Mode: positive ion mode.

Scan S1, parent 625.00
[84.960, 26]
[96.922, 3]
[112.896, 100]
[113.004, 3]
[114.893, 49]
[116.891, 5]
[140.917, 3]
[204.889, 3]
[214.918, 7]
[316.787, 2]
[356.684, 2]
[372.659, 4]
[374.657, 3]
Likely inorganic or metal-containing ion. (p = 0.80). Observed at 24 s.

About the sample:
Source given for the study: cover crops
Setting: hydroponic
Material: root exudate
Method: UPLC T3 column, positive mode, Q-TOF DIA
Dataset: CoverCrop RootExudates LCMS/MS DIA
Repository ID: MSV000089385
